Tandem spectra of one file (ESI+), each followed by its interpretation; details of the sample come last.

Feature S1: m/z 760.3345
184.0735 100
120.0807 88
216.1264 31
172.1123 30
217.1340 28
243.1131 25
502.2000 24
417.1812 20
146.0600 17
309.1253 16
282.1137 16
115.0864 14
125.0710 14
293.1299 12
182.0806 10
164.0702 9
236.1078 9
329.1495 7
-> By mass alone: 172.1123 C12H14N+, 125.0710 C6H9N2O+, 120.0807 C8H10N+, 115.0864 C5H11N2O+. Possible markers: 120.0807 (phenylalanine immonium). RT = 8.3 min

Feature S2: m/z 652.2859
178.0500 100 C9H8NO3+
81.0334 41 C5H5O+
150.0550 21 C8H8NO2+
300.1231 4 C17H18NO4+
-> [2M+NH4]+ of C17H19NO5, probably Piperlongumine, COc1cc(C=CC(=O)N2CCC=CC2=O)cc(OC)c1OC. Likely class: Cinnamic acids and derivatives. Another ion of the same compound would help confirm this. Confidence 0.75. RT = 8.8 min

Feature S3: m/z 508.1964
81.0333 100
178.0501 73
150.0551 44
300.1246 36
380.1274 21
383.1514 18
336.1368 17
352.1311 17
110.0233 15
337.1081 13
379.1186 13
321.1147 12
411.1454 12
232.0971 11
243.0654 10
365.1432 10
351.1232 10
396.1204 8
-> By mass alone: 110.0233 C5H4NO2+, 81.0333 C5H5O+. RT = 8.8 min

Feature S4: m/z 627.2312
297.0854 100
310.1060 92 C18H16NO4+
340.1159 67 C17H19NNaO5+
269.0903 22 C13H14N2NaO3+
502.1848 11
310.1423 7 C19H20NO3+
486.1864 6 C27H29NNaO6+ (loss of C6H7NO3)
223.2292 5
595.7535 5
91.1036 5
195.2514 5
-> [M+Na]+ of C33H36N2O9; a weak lead is COc1ccc(C2C(C(=O)N3CCC=CC3=O)C(C(=O)N3CCC=CC3=O)C2c2cc(OC)c(OC)c(OC)c2)cc1OC or something close to it. Confidence 0.50. RT = 8.8 min.
Structure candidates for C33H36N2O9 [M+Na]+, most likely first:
COc1ccc(C2C(C(=O)N3CCC=CC3=O)C(c3cc(OC)c(OC)c(OC)c3)C2C(=O)N2CCC=CC2=O)cc1OC 0.25
COc1ccc(C2C(C(=O)N3CCC=CC3=O)C(C(=O)N3CCC=CC3=O)C2c2cc(OC)c(OC)c(OC)c2)cc1OC 0.14
not listed 0.61

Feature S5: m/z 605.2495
178.0501 100 C9H8NO3+
81.0335 69 C5H5O+
150.0551 36 C8H8NO2+
352.1292 7
411.1430 6 C23H23O7+ (loss of C10H14N2O2)
365.1376 5 C22H21O5+
383.1492 5 C22H23O6+
380.1247 5
-> [M+H]+ of C33H36N2O9; a weak lead is COc1ccc(C2C(C(=O)N3CCC=CC3=O)C(C(=O)N3CCC=CC3=O)C2c2cc(OC)c(OC)c(OC)c2)cc1OC or something close to it. Confidence 0.51. RT = 8.8 min.
Structure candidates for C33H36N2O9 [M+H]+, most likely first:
COc1ccc(C2C(C(=O)N3CCC=CC3=O)C(C(=O)N3CCC=CC3=O)C2c2cc(OC)c(OC)c(OC)c2)cc1OC 0.18
COc1ccc(C2C(C(=O)N3CCC=CC3=O)C(c3cc(OC)c(OC)c(OC)c3)C2C(=O)N2CCC=CC2=O)cc1OC 0.08
not listed 0.74

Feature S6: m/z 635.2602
221.0810 100 C12H13O4+
399.1442 52 C22H23O7+
178.0498 18 C9H8NO3+
195.0650 14 C10H11O4+
81.0332 12 C5H5O+
441.1545 7 C24H25O8+ (loss of C10H14N2O2)
190.0622 7
413.1596 7 C23H25O7+
300.1234 6 C17H18NO4+
150.0547 6 C8H8NO2+
382.1407 5
205.0858 5 C12H13O3+
193.0857 4 C11H13O3+
371.1485 4 C21H23O6+
-> Best ion formula, uncertain: C34H39N2O10+. Confidence 0.74. RT = 9.0 min.
Structure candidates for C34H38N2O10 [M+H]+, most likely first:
Piplartine-dimer A, COc1cc(C2C(C(=O)N3CCC=CC3=O)C(c3cc(OC)c(OC)c(OC)c3)C2C(=O)N2CCC=CC2=O)cc(OC)c1OC 0.14
not listed 0.86

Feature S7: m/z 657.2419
340.1149 100 C17H19NNaO5+
188.0316 19 C8H7NNaO3+
463.1349 18
560.1873 4 C29H31NNaO9+ (loss of C5H7NO)
-> Best ion formula, uncertain: C34H38N2NaO10+. Likely class: Phenol ethers. Confidence 0.77. RT = 9.0 min

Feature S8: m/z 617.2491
300.1237 100 C17H18NO4+
221.0812 65 C12H13O4+
399.1446 31 C22H23O7+
520.1973 9 C29H30NO8+ (loss of C5H7NO)
352.1179 7 C20H18NO5+
-> Best ion formula, uncertain: C34H37N2O9+. Confidence 0.50. RT = 9.0 min

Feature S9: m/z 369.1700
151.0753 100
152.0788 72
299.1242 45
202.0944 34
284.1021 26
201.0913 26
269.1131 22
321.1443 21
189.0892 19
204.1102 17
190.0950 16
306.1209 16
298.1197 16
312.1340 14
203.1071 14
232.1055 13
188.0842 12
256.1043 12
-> [M+H-H2O]+ of C22H26O6; a weak lead is eudesmin, COc1ccc(C2OCC3C(c4ccc(OC)c(OC)c4)OCC23)cc1OC or something close to it. Some main peaks are unassigned, so the spectrum may be mixed. RT = 9.1 min

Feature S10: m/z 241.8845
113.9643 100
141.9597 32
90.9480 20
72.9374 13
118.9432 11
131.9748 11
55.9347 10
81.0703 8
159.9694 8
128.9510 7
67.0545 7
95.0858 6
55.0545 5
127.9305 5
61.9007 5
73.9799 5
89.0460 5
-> Reads as inorganic or metal-containing ion. Confidence 0.80. RT = 9.2 min

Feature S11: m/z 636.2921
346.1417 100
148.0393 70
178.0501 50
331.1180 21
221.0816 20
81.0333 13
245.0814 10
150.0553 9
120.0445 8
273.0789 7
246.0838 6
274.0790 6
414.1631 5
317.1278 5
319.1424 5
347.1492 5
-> By mass alone: 81.0333 C5H5O+. Candidate ion formulas, none certain: C34H42N3O9+, score 0.08. RT = 9.3 min

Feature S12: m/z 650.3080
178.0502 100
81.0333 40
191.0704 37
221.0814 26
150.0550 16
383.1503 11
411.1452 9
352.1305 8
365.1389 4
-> By mass alone: 81.0333 C5H5O+. Candidate ion formulas, none certain: C35H44N3O9+, score 0.13. RT = 9.3 min

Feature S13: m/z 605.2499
178.0500 100 C9H8NO3+
81.0333 73 C5H5O+
383.1509 33 C25H21NO3+•
352.1298 28 C21H20O5+•
150.0549 26 C8H8NO2+
365.1389 24 C22H21O5+
191.0701 20 C11H11O3+
411.1448 20 C23H23O7+ (loss of C10H14N2O2)
380.1248 14 C22H20O6+•
221.0813 12 C12H13O4+
98.0602 11 C5H8NO+
369.1333 9 C21H21O6+
284.0215 7
309.1674 6
97.9954 5
-> [M+H]+ of C33H36N2O9; a weak lead is COc1ccc(C2C(C(=O)N3CCC=CC3=O)C(C(=O)N3CCC=CC3=O)C2c2cc(OC)c(OC)c(OC)c2)cc1OC or something close to it. Confidence 0.50. RT = 9.3 min.
Structure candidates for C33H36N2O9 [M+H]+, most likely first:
COc1ccc(C2C(C(=O)N3CCC=CC3=O)C(C(=O)N3CCC=CC3=O)C2c2cc(OC)c(OC)c(OC)c2)cc1OC 0.17
COc1ccc(C2C(C(=O)N3CCC=CC3=O)C(c3cc(OC)c(OC)c(OC)c3)C2C(=O)N2CCC=CC2=O)cc1OC 0.08
not listed 0.75

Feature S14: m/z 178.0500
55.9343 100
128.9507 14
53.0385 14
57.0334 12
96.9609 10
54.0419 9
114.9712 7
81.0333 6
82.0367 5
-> Best ion formula, uncertain: C9H8NO3+. Some main peaks are unassigned, so the spectrum may be mixed. RT = 9.4 min

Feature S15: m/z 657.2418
297.0848 100 C14H14N2NaO4+
340.1152 69 C17H19NNaO5+
269.0898 21 C13H14N2NaO3+
657.2377 7 precursor
463.1357 7
532.1942 5
560.1860 5
-> Best ion formula, uncertain: C34H38N2NaO10+. Confidence 0.69. RT = 9.4 min

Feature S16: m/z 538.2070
221.0814 100 C12H13O4+
382.1425 54
413.1609 41 C26H23NO4+•
399.1451 37 C25H21NO4+•
195.0651 30 C10H11O4+
81.0333 28 C5H5O+
395.1498 28 C23H23O6+ (loss of C6H9NO3)
367.1182 23 C21H19O6+ (loss of C8H13NO3)
381.1342 18 C22H21O6+ (loss of C7H11NO3)
181.0865 16 C10H13O3+
178.0498 15 C9H8NO3+
410.1371 15 C26H20NO4+ (loss of C3H12O5)
441.1540 13 C24H25O8+ (loss of C5H7NO)
354.1466 12 C21H22O5+•
351.1243 12
150.0548 10 C8H8NO2+
385.1642 10 C22H25O6+ (loss of C7H7NO3)
98.0599 9 C5H8NO+
-> Ion C29H32NO9+, likely [M+H]+ of C29H31NO9; structure open. Confidence 0.77. RT = 9.5 min

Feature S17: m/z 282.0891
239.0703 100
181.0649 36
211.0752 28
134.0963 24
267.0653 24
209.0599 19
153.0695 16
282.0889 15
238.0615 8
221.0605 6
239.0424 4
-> By mass alone: 134.0963 C9H12N+. Candidate ion formulas, none certain: C14H17ClNO3+, score 0.14; C13H17NO4P+, score 0.11. RT = 9.5 min

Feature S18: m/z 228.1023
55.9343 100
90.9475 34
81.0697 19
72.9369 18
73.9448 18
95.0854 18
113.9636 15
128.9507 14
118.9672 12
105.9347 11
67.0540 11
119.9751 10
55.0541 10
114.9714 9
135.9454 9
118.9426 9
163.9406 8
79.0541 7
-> Best ion formula, uncertain: C14H14NO2+. Another ion of the same compound would help confirm this. Some main peaks are unassigned, so the spectrum may be mixed. RT = 9.7 min

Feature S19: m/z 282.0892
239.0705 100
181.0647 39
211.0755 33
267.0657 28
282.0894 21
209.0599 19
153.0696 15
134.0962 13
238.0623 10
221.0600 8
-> By mass alone: 134.0962 C9H12N+. Candidate ion formulas, none certain: C14H17ClNO3+, score 0.13. RT = 9.9 min

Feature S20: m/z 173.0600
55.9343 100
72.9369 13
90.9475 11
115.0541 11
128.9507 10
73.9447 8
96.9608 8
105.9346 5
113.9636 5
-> Best ion formula, uncertain: C11H9O2+. Possibly formed in the source. Some main peaks are unassigned, so the spectrum may be mixed. RT = 9.9 min

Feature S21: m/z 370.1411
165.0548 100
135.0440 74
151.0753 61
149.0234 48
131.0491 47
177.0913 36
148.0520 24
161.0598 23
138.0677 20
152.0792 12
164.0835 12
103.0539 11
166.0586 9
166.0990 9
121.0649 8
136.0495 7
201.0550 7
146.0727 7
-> Likely calcium adduct ion: CaC15H26N2O6+. Confidence 0.59. RT = 9.9 min

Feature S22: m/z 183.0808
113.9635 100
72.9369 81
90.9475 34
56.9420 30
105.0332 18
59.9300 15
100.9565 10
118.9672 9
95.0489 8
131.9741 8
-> Reads as inorganic or metal-containing ion. Confidence 0.80. RT = 9.9 min

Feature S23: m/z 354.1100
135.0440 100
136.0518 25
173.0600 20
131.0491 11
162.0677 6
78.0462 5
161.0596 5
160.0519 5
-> Candidate ion formulas, none certain: C17H21ClNO5+, score 0.16. RT = 10.1 min

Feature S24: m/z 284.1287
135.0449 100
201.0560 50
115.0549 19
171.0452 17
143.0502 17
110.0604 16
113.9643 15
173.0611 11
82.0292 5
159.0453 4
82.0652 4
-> By mass alone: 110.0604 C6H8NO+, 82.0292 C4H4NO+. RT = 10.1 min

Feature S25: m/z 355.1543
135.0440 100 C8H7O2+
131.0491 21 C9H7O+
149.0592 12 C9H9O2+
136.0476 11
149.0234 10 C8H5O3+
161.0600 7 C10H9O2+ (loss of C11H14O3)
150.0264 5
167.0712 5
173.0593 5 C11H9O2+ (loss of C10H14O3)
214.8735 5
261.0924 5
132.0530 4
-> Ion C21H23O5+, likely [M+H]+ of C21H22O5; structure open. Confidence 0.77. RT = 10.1 min.
Structure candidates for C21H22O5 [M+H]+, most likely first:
isofutoquinol A, C=CCC12C(=O)C=C(OC)C3(OC)C1C3(C)C2c1ccc2c(c1)OCO2 0.10
C=CCC12C=C(OC)C(=O)C=C1OC(Cc1ccc3c(c1)OCO3)C2C 0.03
not listed 0.87

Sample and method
Organism: Piper
Acquired on: Orbitrap ID-X
Preparation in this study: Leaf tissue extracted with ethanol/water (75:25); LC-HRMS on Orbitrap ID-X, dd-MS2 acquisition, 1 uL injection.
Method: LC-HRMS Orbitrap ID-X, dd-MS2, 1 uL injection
Material: leaf
Extract: ethanol/water 75:25
Project: Piper Plants LC-HRMS Screening
Tags: Piper, Plants, DDA Acquisition, Alkaloids
MassIVE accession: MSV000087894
